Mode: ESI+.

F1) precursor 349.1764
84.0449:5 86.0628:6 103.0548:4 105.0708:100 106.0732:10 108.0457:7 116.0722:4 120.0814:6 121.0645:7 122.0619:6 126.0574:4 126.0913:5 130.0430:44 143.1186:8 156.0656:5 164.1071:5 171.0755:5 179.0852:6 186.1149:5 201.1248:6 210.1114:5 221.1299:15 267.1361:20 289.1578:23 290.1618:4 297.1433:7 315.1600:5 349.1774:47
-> Ion formula probably C18H25N2O5+. This scan alone may not settle the call. (p = 0.78). RT = 0.6 min.
Peak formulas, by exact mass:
- m/z 84.0449 C4H6NO+
- m/z 103.0548 C8H7+
- m/z 105.0708 C8H9+
- m/z 108.0457 C6H6NO+
- m/z 116.0722 C5H10NO2+
- m/z 120.0814 C8H10N+
- m/z 121.0645 C8H9O+
- m/z 122.0619 C7H8NO+
- m/z 126.0574 C6H8NO2+
- m/z 126.0913 C7H12NO+
- m/z 143.1186 C7H15N2O+
- m/z 156.0656 C7H10NO3+
- m/z 164.1071 C10H14NO+
- m/z 186.1149 C9H16NO3+
- m/z 201.1248 C9H17N2O3+
- m/z 221.1299 C12H17N2O2+
- m/z 267.1361 C13H19N2O4+ (loss of C5H6O)
- m/z 289.1578 C16H21N2O3+ (loss of C2H4O2)
- m/z 349.1774 precursor

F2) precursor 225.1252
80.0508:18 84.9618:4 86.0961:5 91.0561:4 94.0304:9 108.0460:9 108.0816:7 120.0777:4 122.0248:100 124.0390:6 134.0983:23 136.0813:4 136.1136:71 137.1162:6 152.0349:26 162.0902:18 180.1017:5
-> Ion C11H17N2O3+, likely [M+H]+ of C11H16N2O3; structure open. (p = 0.82). RT = 2.2 min.
Ranked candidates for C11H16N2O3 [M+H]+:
- NCCCCCn1c(C=O)ccc1C(=O)O (in silico), p=17%
- none of these, p=83%
Peak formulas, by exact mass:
- m/z 80.0508 C5H6N+
- m/z 86.0961 C5H12N+
- m/z 94.0304 C5H4NO+
- m/z 108.0460 C6H6NO+
- m/z 108.0816 C7H10N+
- m/z 122.0248 C6H4NO2+
- m/z 124.0390 C6H6NO2+
- m/z 134.0983 C9H12N+ (loss of C2H5NO3)
- m/z 136.1136 C9H14N+ (loss of C2H3NO3)
- m/z 152.0349 C7H6NO3+ (loss of C4H11N)
- m/z 180.1017 C10H14NO2+ (loss of CH3NO)

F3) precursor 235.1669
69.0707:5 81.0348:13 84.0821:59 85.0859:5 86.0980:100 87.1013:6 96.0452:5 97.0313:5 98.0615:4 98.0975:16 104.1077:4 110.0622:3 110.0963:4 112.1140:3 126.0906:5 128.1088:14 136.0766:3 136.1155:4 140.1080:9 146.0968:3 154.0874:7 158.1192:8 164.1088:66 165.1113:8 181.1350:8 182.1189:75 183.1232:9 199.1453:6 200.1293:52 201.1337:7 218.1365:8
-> Ion formula probably C10H23N2O4+. (p = 0.65). RT = 0.2 min.
Ranked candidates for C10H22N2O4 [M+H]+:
- 1-(5-aminopentylamino)-3,4,5-trihydroxypentan-2-one, NCCCCCNCC(=O)C(O)C(O)CO, p=23%
- none of these, p=77%
Peak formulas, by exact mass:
- m/z 69.0707 C5H9+
- m/z 81.0348 C5H5O+
- m/z 84.0821 C5H10N+
- m/z 86.0980 C5H12N+
- m/z 96.0452 C5H6NO+
- m/z 98.0615 C5H8NO+
- m/z 98.0975 C6H12N+
- m/z 128.1088 C7H14NO+
- m/z 140.1080 C8H14NO+ (loss of C2H9NO3)
- m/z 154.0874 C8H12NO2+ (loss of C2H11NO2)
- m/z 158.1192 C8H16NO2+ (loss of C2H7NO2)
- m/z 164.1088 C10H14NO+ (loss of H9NO3)
- m/z 181.1350 C10H17N2O+ (loss of 3 H2O)
- m/z 182.1189 C10H16NO2+ (loss of 2 H2O + NH3)
- m/z 199.1453 C10H19N2O2+ (loss of 2 H2O)
- m/z 200.1293 C10H18NO3+ (loss of H2O + NH3)

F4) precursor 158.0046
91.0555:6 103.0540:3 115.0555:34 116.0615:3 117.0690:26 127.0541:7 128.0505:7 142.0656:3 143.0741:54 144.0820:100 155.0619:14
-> No confident formula. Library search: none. RT = 1.2 min

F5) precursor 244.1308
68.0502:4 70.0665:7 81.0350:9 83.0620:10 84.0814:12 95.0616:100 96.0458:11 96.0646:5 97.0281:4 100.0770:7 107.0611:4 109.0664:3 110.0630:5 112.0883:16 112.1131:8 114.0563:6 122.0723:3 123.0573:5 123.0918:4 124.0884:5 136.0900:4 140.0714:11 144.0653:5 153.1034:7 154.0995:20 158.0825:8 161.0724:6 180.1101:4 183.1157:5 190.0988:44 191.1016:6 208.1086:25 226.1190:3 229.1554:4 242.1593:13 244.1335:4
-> Ion C10H18N3O4+, likely [M+H]+ of C10H17N3O4; structure open. (p = 0.90). RT = 0.2 min.
Peak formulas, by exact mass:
- m/z 70.0665 C4H8N+
- m/z 81.0350 C5H5O+
- m/z 83.0620 C4H7N2+
- m/z 84.0814 C5H10N+
- m/z 95.0616 C5H7N2+
- m/z 96.0458 C5H6NO+
- m/z 100.0770 C5H10NO+
- m/z 107.0611 C6H7N2+
- m/z 112.0883 C5H10N3+
- m/z 112.1131 C7H14N+
- m/z 114.0563 C5H8NO2+
- m/z 123.0573 C6H7N2O+
- m/z 123.0918 C7H11N2+
- m/z 124.0884 C6H10N3+
- m/z 140.0714 C7H10NO2+
- m/z 144.0653 C6H10NO3+
- m/z 153.1034 C8H13N2O+ (loss of C2H5NO3)
- m/z 154.0995 C7H12N3O+ (loss of C3H6O3)
- m/z 158.0825 C7H12NO3+ (loss of C3H6N2O)
- m/z 161.0724 C9H9N2O+ (loss of CH9NO3)
- m/z 183.1157 C9H15N2O2+ (loss of CH3NO2)
- m/z 190.0988 C10H12N3O+ (loss of 3 H2O)
- m/z 208.1086 C10H14N3O2+ (loss of 2 H2O)
- m/z 244.1335 precursor

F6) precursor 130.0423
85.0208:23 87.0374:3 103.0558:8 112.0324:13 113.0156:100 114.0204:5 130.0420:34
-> Likely 5-Fluorocytosine, Nc1[nH]c(=O)ncc1F (C4H4FN3O, [M+H]+). (p = 0.74). RT = 0.6 min.
Ranked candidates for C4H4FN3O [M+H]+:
- 5-Fluorocytosine, Nc1[nH]c(=O)ncc1F, p=74%
- none of these, p=26%
Peak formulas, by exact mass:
- m/z 85.0208 C3H2FN2+ (loss of CH3NO)
- m/z 112.0324 C4H3FN3+ (loss of H2O)
- m/z 113.0156 C4H2FN2O+ (loss of NH3)
- m/z 130.0420 precursor

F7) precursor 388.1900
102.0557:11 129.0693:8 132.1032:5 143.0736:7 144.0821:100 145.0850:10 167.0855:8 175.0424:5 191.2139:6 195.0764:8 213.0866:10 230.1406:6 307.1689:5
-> Small ions: 144.0821 C10H10N+, 102.0557 C4H8NO2+. No confident formula. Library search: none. RT = 1.0 min

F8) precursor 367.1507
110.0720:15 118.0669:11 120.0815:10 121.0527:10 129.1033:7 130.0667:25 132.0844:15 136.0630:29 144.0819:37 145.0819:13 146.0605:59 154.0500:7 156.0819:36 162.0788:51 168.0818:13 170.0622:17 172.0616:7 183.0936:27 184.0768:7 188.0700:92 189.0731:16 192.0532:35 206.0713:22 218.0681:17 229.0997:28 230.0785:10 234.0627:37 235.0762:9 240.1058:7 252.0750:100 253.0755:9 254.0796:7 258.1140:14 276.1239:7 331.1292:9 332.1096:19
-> Likely 1-beta-D-Glucopyranosyl-L-tryptophan, NC(Cc1cn(C2OC(CO)C(O)C(O)C2O)c2ccccc12)C(=O)O or a close isomer (C17H22N2O7, [M+H]+). (p = 0.79). RT = 0.8 min.
Ranked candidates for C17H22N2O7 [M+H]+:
- 1-beta-D-Glucopyranosyl-L-tryptophan, NC(Cc1cn(C2OC(CO)C(O)C(O)C2O)c2ccccc12)C(=O)O, p=47%
- Tryptophan 2-C-mannoside, NC(Cc1c(C2OC(CO)C(O)C(O)C2O)[nH]c2ccccc12)C(=O)O, p=9%
- NC(Cc1c[nH]c2ccccc12)C(=O)OC1C(O)OC(CO)C(O)C1O, p=4%
- none of these, p=40%
Peak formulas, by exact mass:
- m/z 118.0669 C8H8N+
- m/z 120.0815 C8H10N+
- m/z 129.1033 C6H13N2O+
- m/z 130.0667 C9H8N+
- m/z 136.0630 C4H10NO4+
- m/z 144.0819 C10H10N+
- m/z 146.0605 C9H8NO+
- m/z 154.0500 C7H8NO3+
- m/z 156.0819 C11H10N+
- m/z 162.0788 C6H12NO4+
- m/z 168.0818 C12H10N+
- m/z 170.0622 C11H8NO+
- m/z 172.0616 C7H10NO4+
- m/z 183.0936 C12H11N2+
- m/z 184.0768 C12H10NO+
- m/z 192.0532 C6H10NO6+
- m/z 218.0681 C8H12NO6+
- m/z 229.0997 C13H13N2O2+
- m/z 234.0627 C8H12NO7+
- m/z 235.0762 C16H11O2+
- m/z 240.1058 C15H14NO2+
- m/z 258.1140 C15H16NO3+
- m/z 276.1239 C15H18NO4+ (loss of C2H5NO3)
- m/z 331.1292 C17H19N2O5+ (loss of 2 H2O)

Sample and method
Organism or sample type: Homo sapiens
Mass spectrometer: maXis
Preparation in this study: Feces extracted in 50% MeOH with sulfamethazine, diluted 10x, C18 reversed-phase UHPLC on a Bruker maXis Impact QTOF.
Run details: material: feces; extract: 50% methanol; treatment: no buffer; method: C18 RP-UHPLC, Bruker maXis Impact; clinical group: HIV infection with opioid and methamphetamine addiction
Data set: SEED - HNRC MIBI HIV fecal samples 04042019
Keywords: CMI, SEED, HIV, fecal, Human
